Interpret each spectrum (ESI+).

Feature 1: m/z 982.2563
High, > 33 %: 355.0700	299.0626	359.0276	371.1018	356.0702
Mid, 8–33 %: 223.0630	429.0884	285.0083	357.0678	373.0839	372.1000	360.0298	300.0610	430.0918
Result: Likely siloxane background ion. Retention 719 s.

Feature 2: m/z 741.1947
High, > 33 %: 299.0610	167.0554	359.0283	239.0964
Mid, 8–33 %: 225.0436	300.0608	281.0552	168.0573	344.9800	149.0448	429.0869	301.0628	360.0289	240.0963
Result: Likely siloxane background ion. Retention 700 s.

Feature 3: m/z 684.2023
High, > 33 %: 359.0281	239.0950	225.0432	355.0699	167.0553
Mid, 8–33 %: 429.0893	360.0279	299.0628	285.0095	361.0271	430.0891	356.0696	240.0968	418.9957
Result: Likely siloxane background ion. Retention 742 s.

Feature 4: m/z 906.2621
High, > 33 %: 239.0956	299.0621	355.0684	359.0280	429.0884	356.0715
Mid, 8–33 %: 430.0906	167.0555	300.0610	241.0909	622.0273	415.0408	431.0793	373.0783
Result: Likely siloxane background ion. Retention 770 s.

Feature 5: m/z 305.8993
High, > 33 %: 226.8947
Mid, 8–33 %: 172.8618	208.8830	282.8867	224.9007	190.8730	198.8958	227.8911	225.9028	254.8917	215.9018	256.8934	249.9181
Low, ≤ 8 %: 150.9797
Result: Likely inorganic or metal-containing ion. Retention 749 s.

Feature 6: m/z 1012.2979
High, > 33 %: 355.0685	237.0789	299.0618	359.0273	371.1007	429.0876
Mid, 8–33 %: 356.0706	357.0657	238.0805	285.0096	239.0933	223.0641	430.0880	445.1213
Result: Likely siloxane background ion. Retention 716 s.

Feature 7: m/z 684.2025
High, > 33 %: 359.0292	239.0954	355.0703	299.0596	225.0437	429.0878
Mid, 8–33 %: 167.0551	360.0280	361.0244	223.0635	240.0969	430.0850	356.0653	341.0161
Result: Likely siloxane background ion. Retention 729 s.

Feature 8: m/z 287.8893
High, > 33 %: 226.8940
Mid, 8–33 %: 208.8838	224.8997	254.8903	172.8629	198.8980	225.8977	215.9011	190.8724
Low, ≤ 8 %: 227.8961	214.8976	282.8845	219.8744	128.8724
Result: Likely inorganic or metal-containing ion. Retention 755 s.

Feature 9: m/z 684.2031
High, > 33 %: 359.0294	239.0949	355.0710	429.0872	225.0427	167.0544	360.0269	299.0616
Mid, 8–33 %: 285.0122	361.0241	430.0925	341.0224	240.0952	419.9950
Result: Likely siloxane background ion. Retention 731 s.

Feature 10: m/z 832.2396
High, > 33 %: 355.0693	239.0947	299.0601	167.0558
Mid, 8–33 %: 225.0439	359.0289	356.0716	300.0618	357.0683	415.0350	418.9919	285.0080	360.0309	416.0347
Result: Likely siloxane background ion. Retention 702 s.

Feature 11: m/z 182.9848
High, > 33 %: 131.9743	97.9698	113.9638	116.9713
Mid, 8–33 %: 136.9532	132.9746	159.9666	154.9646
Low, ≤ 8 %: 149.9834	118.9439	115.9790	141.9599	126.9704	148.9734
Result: Likely inorganic or metal-containing ion. Retention 756 s.

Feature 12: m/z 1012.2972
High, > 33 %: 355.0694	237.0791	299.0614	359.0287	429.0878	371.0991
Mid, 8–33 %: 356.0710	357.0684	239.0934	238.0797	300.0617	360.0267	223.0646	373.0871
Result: Likely siloxane background ion. Retention 719 s.

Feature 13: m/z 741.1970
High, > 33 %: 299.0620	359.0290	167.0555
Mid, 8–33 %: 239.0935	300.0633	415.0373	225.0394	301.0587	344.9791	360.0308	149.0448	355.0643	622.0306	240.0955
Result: Likely siloxane background ion. Retention 757 s.

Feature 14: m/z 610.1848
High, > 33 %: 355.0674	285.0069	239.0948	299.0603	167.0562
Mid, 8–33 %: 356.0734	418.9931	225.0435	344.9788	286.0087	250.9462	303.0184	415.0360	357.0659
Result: Likely siloxane background ion. Retention 763 s.

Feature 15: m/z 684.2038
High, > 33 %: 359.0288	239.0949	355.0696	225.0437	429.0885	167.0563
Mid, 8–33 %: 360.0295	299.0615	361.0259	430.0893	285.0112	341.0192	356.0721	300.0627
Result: Likely siloxane background ion. Retention 739 s.

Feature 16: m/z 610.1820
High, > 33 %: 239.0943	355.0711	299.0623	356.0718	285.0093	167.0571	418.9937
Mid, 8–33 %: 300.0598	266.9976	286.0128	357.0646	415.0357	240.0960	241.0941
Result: Likely siloxane background ion. Retention 742 s.

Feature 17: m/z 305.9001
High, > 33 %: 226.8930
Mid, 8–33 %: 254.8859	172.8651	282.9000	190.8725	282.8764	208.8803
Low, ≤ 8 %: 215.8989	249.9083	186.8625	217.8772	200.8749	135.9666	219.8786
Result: Likely inorganic or metal-containing ion. Retention 752 s.

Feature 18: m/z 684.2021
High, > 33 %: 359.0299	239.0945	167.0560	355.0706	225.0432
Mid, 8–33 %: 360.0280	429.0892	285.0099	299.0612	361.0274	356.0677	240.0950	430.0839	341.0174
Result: Likely siloxane background ion. Retention 730 s.

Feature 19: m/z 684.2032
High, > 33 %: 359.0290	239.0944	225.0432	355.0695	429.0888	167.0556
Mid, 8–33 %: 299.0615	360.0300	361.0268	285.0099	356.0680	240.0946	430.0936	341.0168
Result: Likely siloxane background ion. Retention 772 s.

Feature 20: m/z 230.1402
High, > 33 %: 230.1407 [C12H16N5+ precursor]
Mid, 8–33 %: 148.0862 [C8H10N3+]	124.0867 [C6H10N3+]	189.1152	149.0845	107.0604 [C6H7N2+]
Low, ≤ 8 %: 172.0850	190.1181	125.0870	174.0372	228.2734	171.0817	190.0980	108.0717
Result: Ion formula C12H16N5+; adduct and structure open. Class: Diazines. A better scan would help confirm this. Retention 739 s.

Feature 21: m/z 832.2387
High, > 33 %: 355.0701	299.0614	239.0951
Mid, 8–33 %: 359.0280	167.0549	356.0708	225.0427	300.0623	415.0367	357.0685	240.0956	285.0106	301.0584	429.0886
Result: Likely siloxane background ion. Retention 705 s.

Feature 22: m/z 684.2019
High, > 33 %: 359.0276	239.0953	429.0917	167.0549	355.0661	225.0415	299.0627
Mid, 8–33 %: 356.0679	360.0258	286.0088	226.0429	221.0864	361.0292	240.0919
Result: Likely siloxane background ion. Retention 705 s.

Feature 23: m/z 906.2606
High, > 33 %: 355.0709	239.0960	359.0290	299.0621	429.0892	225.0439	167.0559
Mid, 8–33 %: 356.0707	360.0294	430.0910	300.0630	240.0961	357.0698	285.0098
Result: Likely siloxane background ion. Retention 695 s.

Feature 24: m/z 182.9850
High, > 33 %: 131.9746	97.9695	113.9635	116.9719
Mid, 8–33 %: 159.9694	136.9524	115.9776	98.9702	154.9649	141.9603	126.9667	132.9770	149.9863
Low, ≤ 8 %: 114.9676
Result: Likely inorganic or metal-containing ion. Retention 755 s.

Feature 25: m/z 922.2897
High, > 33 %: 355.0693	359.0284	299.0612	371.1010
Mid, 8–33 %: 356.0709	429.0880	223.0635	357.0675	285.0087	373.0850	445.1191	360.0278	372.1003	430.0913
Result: Likely siloxane background ion. Retention 719 s.

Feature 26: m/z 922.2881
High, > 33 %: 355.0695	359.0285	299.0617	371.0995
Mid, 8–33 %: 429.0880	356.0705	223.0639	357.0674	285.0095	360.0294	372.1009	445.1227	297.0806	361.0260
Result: Likely siloxane background ion. Retention 717 s.

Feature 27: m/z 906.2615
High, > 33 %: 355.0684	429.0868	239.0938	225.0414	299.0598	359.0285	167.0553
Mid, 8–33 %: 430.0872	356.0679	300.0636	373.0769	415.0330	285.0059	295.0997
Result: Likely siloxane background ion. A better scan would help confirm this. Retention 771 s.

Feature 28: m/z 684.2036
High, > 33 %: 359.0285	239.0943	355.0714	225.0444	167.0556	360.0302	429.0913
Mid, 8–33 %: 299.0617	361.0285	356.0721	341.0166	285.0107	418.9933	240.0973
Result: Likely siloxane background ion. Retention 775 s.

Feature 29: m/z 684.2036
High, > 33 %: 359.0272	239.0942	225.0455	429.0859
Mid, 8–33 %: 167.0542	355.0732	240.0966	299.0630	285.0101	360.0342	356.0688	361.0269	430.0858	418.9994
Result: Likely siloxane background ion. Retention 706 s.

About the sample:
Mass spectrometer: maXis
Run type: blank
Method: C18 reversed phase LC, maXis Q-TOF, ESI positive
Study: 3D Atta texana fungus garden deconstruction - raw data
Keywords: Atta texana, Fungus-growing Atta texana
MassIVE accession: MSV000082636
